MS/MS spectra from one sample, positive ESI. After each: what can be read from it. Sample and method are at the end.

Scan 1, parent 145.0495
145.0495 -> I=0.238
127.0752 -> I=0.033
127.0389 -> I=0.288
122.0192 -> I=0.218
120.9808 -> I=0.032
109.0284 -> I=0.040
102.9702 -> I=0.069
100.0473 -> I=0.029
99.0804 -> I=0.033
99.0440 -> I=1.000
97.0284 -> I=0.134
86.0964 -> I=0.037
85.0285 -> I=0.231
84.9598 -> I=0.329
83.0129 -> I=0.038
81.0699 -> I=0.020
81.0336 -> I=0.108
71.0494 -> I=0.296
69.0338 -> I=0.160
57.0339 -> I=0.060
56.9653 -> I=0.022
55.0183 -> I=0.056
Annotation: Best ion formula, uncertain: C6H9O4+. Estimated probability 0.88. RT 0.7 min.
Peak assignments: m/z 55.0183 C3H3O+ (C3H6O3 lost); m/z 57.0339 C3H5O+ (C3H4O3 lost); m/z 69.0338 C4H5O+ (C2H4O3 lost); m/z 71.0494 C4H7O+ (C2H2O3 lost); m/z 81.0336 C5H5O+ (CH2O2 + H2O lost); m/z 85.0285 C4H5O2+ (C2H4O2 lost); m/z 97.0284 C5H5O2+ (CH4O2 lost); m/z 99.0440 C5H7O2+ (CH2O2 lost); m/z 127.0389 C6H7O3+ (H2O lost); m/z 145.0495 C6H9O4+ precursor

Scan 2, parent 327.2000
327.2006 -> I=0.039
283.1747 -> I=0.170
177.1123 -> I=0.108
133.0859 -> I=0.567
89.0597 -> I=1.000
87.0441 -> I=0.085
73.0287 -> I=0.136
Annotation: Likely heptaethylene glycol, OCCOCCOCCOCCOCCOCCOCCO (C14H30O8, [M+H]+). Estimated probability 0.74. RT 0.1 min.
Ranked candidates for C14H30O8 [M+H]+: heptaethylene glycol, OCCOCCOCCOCCOCCOCCOCCO, p=0.74; not listed, p=0.26
Peak assignments: m/z 73.0287 C3H5O2+; m/z 87.0441 C4H7O2+; m/z 89.0597 C4H9O2+ (piece *CCOCCO); m/z 133.0859 C6H13O3+ (piece *CCOCCOCCO); m/z 177.1123 C8H17O4+ (piece *CCOCCOCCOCCO); m/z 283.1747 C12H27O7+ (C2H4O lost); m/z 327.2006 C14H31O8+ precursor

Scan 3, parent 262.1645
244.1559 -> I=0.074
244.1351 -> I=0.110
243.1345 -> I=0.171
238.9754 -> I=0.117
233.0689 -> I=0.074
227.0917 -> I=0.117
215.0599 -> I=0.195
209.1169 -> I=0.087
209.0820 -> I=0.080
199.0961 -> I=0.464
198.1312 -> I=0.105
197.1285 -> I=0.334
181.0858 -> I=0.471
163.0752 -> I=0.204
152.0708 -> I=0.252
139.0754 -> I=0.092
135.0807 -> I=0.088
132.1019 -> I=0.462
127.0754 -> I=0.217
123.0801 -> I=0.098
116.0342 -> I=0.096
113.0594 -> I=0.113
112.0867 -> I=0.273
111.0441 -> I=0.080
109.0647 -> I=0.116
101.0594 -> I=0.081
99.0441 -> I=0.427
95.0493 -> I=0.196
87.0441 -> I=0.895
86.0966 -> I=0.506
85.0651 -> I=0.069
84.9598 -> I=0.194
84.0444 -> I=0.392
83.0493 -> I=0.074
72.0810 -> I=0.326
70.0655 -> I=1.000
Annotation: Composition C12H24NO5+; not identified further. A better scan would help confirm this. Estimated probability 0.94. RT 0.7 min.
Peak assignments: m/z 83.0493 C5H7O+; m/z 85.0651 C5H9O+; m/z 87.0441 C4H7O2+; m/z 95.0493 C6H7O+; m/z 99.0441 C5H7O2+; m/z 101.0594 C5H9O2+; m/z 109.0647 C7H9O+; m/z 111.0441 C6H7O2+; m/z 113.0594 C6H9O2+; m/z 123.0801 C8H11O+; m/z 127.0754 C7H11O2+; m/z 135.0807 C9H11O+; m/z 139.0754 C8H11O2+; m/z 163.0752 C10H11O2+ (C2H13NO3 lost); m/z 181.0858 C10H13O3+ (C2H11NO2 lost); m/z 199.0961 C10H15O4+ (C2H9NO lost); m/z 209.1169 C12H17O3+ (2 H2O + NH3 lost)

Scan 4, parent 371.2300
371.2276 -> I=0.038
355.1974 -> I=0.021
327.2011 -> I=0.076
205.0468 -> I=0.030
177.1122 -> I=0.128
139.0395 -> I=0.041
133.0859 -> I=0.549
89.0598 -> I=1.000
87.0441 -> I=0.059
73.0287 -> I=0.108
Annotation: Likely Octaethylene glycol, OCCOCCOCCOCCOCCOCCOCCOCCO or a close isomer (C16H34O9, [M+H]+). Estimated probability 0.77. RT 0.6 min.
Ranked candidates for C16H34O9 [M+H]+: Octaethylene glycol, OCCOCCOCCOCCOCCOCCOCCOCCO, p=0.46; not listed, p=0.54
Peak assignments: m/z 73.0287 C3H5O2+; m/z 87.0441 C4H7O2+; m/z 89.0598 C4H9O2+; m/z 133.0859 C6H13O3+; m/z 139.0395 C7H7O3+; m/z 177.1122 C8H17O4+; m/z 327.2011 C14H31O8+ (C2H4O lost); m/z 371.2276 C16H35O9+ precursor

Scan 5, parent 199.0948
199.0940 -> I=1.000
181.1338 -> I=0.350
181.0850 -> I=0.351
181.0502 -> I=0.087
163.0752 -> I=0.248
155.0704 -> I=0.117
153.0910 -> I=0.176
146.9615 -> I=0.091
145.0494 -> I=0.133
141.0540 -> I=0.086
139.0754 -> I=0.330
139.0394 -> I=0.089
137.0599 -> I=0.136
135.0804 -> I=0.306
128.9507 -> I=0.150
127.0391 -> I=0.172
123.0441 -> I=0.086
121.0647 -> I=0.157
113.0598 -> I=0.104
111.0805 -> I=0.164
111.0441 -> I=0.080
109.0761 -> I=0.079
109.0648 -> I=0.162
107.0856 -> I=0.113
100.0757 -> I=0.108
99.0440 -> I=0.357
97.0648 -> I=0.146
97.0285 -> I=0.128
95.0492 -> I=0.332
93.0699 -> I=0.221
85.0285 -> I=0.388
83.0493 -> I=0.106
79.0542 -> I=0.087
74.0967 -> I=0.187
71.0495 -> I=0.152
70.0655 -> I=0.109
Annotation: Losses from the precursor: H2O to 181.0850. Low-mass fragments fit 155.0704 C8H11O3+, 139.0394 C7H7O3+, 127.0391 C6H7O3+, 113.0598 C6H9O2+, 111.0805 C7H11O+, 109.0761 C6H9N2+, 107.0856 C8H11+, 97.0648 C6H9O+, 97.0285 C5H5O2+, 95.0492 C6H7O+, 93.0699 C7H9+, 85.0285 C4H5O2+, 83.0493 C5H7O+, 79.0542 C6H7+, 71.0495 C4H7O+, 70.0655 C4H8N+. Possible markers: 70.0655 (proline immonium). No formula scored well. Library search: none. RT 0.5 min.

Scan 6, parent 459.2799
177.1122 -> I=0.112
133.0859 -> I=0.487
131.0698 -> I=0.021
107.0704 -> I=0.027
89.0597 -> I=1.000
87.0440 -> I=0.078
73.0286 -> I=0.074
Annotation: Tentatively decaethylene glycol, OCCOCCOCCOCCOCCOCCOCCOCCOCCOCCO (C20H42O11, [M+H]+). Estimated probability 0.67. RT 0.7 min.
Ranked candidates for C20H42O11 [M+H]+: decaethylene glycol, OCCOCCOCCOCCOCCOCCOCCOCCOCCOCCO, p=0.67; not listed, p=0.33
Peak assignments: m/z 73.0286 C3H5O2+; m/z 87.0440 C4H7O2+; m/z 89.0597 C4H9O2+; m/z 133.0859 C6H13O3+; m/z 177.1122 C8H17O4+

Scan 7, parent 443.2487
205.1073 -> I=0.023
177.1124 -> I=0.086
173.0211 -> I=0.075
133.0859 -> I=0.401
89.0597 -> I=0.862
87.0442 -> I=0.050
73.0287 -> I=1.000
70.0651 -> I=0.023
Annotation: Likely formula C19H38O11 ([M+H]+, ion C19H39O11+). Estimated probability 0.76. RT 0.7 min.
Ranked candidates for C19H38O11 [M+H]+: O=COCCOCCOCCOCCOCCOCCOCCOCCOCCO (in silico), p=0.17; O=C(O)CCOCCOCCOCCOCCOCCOCCOCCOCCO, p=0.05; not listed, p=0.78
Peak assignments: m/z 73.0287 C3H5O2+; m/z 87.0442 C4H7O2+; m/z 89.0597 C4H9O2+; m/z 133.0859 C6H13O3+; m/z 177.1124 C8H17O4+

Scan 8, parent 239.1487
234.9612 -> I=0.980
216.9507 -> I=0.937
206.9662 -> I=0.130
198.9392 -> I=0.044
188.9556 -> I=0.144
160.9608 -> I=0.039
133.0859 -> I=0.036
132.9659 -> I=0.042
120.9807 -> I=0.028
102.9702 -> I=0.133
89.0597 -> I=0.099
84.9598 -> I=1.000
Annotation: Composition C10H23O6+; not identified further. Some main peaks are unassigned, so the spectrum may be mixed. RT 0.2 min.

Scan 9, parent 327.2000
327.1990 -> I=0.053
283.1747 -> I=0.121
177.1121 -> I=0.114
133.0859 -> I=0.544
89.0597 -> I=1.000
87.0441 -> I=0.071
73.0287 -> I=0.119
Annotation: Likely heptaethylene glycol, OCCOCCOCCOCCOCCOCCOCCO (C14H30O8, [M+H]+). Class: Organooxygen compounds. Estimated probability 0.74. RT 0.7 min.
Ranked candidates for C14H30O8 [M+H]+: heptaethylene glycol, OCCOCCOCCOCCOCCOCCOCCO, p=0.74; not listed, p=0.26
Peak assignments: m/z 73.0287 C3H5O2+; m/z 87.0441 C4H7O2+; m/z 89.0597 C4H9O2+ (piece *CCOCCO); m/z 133.0859 C6H13O3+ (piece *CCOCCOCCO); m/z 177.1121 C8H17O4+ (piece *CCOCCOCCOCCO); m/z 283.1747 C12H27O7+ (C2H4O lost); m/z 327.1990 C14H31O8+ precursor

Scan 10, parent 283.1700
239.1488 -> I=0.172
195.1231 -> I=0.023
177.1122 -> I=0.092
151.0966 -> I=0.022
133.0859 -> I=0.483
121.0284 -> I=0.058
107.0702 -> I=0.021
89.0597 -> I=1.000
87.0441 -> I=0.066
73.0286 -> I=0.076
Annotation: Low-mass fragments fit 89.0597 C4H9O2+, 87.0441 C4H7O2+, 73.0286 C3H5O2+. Possible markers: 89.0597 (polyethylene glycol unit). No formula scored well. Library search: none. RT 0.7 min.

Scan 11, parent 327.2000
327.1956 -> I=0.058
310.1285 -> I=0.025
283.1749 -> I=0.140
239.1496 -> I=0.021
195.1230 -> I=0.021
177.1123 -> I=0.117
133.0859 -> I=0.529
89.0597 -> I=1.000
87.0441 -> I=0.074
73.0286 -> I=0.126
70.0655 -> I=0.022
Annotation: Likely heptaethylene glycol, OCCOCCOCCOCCOCCOCCOCCO (C14H30O8, [M+H]+). Estimated probability 0.74. RT 0.5 min.
Ranked candidates for C14H30O8 [M+H]+: heptaethylene glycol, OCCOCCOCCOCCOCCOCCOCCO, p=0.74; not listed, p=0.26
Peak assignments: m/z 73.0286 C3H5O2+; m/z 87.0441 C4H7O2+; m/z 89.0597 C4H9O2+ (piece *CCOCCO); m/z 133.0859 C6H13O3+ (piece *CCOCCOCCO); m/z 177.1123 C8H17O4+ (piece *CCOCCOCCOCCO); m/z 283.1749 C12H27O7+ (C2H4O lost)

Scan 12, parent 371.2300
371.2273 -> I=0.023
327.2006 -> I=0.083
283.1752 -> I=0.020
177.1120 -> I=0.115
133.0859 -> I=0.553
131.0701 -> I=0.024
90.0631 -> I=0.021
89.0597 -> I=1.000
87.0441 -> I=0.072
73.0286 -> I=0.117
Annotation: Likely Octaethylene glycol, OCCOCCOCCOCCOCCOCCOCCOCCO or a close isomer (C16H34O9, [M+H]+). Estimated probability 0.77. RT 0.1 min.
Ranked candidates for C16H34O9 [M+H]+: Octaethylene glycol, OCCOCCOCCOCCOCCOCCOCCOCCO, p=0.46; not listed, p=0.54
Peak assignments: m/z 73.0286 C3H5O2+; m/z 87.0441 C4H7O2+; m/z 89.0597 C4H9O2+; m/z 133.0859 C6H13O3+; m/z 177.1120 C8H17O4+; m/z 327.2006 C14H31O8+ (C2H4O lost); m/z 371.2273 C16H35O9+ precursor

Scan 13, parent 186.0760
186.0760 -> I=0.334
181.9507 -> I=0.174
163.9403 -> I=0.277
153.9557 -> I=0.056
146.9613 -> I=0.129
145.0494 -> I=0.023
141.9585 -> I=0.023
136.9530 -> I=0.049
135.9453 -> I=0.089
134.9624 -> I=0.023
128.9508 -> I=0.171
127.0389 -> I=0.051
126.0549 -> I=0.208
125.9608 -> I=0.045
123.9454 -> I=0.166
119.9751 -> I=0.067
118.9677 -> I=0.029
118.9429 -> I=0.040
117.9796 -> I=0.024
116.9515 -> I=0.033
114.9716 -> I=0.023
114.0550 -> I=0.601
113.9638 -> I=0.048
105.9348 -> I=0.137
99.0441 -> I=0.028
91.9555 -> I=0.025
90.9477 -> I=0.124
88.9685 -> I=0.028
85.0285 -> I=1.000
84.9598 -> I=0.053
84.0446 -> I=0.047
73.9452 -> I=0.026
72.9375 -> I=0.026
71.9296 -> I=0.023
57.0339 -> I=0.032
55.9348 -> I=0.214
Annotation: Composition C8H12NO4+; not identified further. A better scan would help confirm this. Estimated probability 0.97. RT 0.1 min.
Peak assignments: m/z 84.0446 C4H6NO+; m/z 85.0285 C4H5O2+; m/z 114.0550 C5H8NO2+ (C3H4O2 lost); m/z 126.0549 C6H8NO2+ (C2H4O2 lost); m/z 127.0389 C6H7O3+ (C2H5NO lost); m/z 186.0760 C8H12NO4+ precursor

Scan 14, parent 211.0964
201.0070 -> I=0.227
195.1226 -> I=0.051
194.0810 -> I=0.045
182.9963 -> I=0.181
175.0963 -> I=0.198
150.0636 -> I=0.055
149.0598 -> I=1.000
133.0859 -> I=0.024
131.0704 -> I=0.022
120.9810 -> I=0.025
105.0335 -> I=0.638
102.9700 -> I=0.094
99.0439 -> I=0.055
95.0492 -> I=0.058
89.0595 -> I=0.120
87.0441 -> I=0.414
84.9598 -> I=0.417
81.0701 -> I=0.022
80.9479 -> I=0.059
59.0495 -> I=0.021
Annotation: [M+H]+ of C11H14O4; a weak lead is 2-(2-Hydroxyethoxy)ethyl benzoate, O=C(OCCOCCO)c1ccccc1 or something close to it. Estimated probability 0.52. RT 0.2 min.
Ranked candidates for C11H14O4 [M+H]+: 2-(2-Hydroxyethoxy)ethyl benzoate, O=C(OCCOCCO)c1ccccc1, p=0.42; not listed, p=0.58
Peak assignments: m/z 87.0441 C4H7O2+; m/z 89.0595 C4H9O2+; m/z 95.0492 C6H7O+; m/z 99.0439 C5H7O2+; m/z 105.0335 C7H5O+; m/z 149.0598 C9H9O2+ (C2H6O2 lost)

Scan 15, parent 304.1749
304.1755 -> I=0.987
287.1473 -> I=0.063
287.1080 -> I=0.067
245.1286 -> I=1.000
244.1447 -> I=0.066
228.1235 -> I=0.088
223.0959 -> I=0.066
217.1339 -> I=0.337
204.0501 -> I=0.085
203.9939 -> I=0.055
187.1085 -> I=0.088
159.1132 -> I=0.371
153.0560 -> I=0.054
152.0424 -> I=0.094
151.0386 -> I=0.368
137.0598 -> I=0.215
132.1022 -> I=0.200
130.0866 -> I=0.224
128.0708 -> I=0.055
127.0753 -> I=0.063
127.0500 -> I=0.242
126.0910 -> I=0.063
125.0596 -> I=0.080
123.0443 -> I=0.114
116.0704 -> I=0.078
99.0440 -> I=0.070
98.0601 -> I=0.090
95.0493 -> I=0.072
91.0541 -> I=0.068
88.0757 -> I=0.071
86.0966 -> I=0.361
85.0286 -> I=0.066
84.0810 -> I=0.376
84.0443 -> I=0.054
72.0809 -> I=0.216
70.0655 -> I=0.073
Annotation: Best ion formula, uncertain: C15H22N5O2+. A better scan would help confirm this. Estimated probability 0.62. RT 0.7 min.
Peak assignments: m/z 70.0655 C4H8N+; m/z 72.0809 C4H10N+; m/z 84.0443 C4H6NO+; m/z 84.0810 C5H10N+; m/z 85.0286 C4H5O2+; m/z 86.0966 C5H12N+; m/z 88.0757 C4H10NO+; m/z 91.0541 C7H7+; m/z 95.0493 C6H7O+; m/z 98.0601 C5H8NO+; m/z 99.0440 C5H7O2+; m/z 116.0704 C5H10NO2+; m/z 123.0443 C7H7O2+; m/z 125.0596 C7H9O2+; m/z 126.0910 C7H12NO+; m/z 127.0500 C5H7N2O2+; m/z 127.0753 C7H11O2+; m/z 128.0708 C6H10NO2+; m/z 130.0866 C6H12NO2+; m/z 132.1022 C6H14NO2+; m/z 137.0598 C8H9O2+; m/z 151.0386 C6H5N3O2+•; m/z 159.1132 C7H15N2O2+; m/z 217.1339 C13H17N2O+ (C2H5N3O lost); m/z 228.1235 C12H14N5+ (C3H8O2 lost); m/z 244.1447 C14H18N3O+ (CH4N2O lost); m/z 245.1286 C14H17N2O2+ (CH5N3 lost); m/z 304.1755 C15H22N5O2+ precursor

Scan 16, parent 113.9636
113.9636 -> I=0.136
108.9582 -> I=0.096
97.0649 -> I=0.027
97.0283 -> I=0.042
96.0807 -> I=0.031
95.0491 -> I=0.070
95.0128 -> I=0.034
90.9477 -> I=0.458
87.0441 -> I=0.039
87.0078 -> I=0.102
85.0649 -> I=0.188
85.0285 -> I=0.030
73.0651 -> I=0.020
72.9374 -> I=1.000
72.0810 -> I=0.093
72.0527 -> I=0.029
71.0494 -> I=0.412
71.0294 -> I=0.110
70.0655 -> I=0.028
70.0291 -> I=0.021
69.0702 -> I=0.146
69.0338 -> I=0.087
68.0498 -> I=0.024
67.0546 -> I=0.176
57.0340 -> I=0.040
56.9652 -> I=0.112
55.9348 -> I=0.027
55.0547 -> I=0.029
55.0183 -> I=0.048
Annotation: Probably not a sample metabolite as such: iron adduct ion, FeC2H4NO+. A better scan would help confirm this. Estimated probability 0.61. RT 0.6 min.

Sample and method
Source given for the study: environmental samples
Mass spectrometer: Q Exactive
Preparation in this study: C18 reversed-phase UHPLC on a Thermo Q Exactive, positive-mode data-dependent LC-MS/MS.
Method: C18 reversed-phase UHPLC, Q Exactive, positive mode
Title: EMP 500 Metabolomics
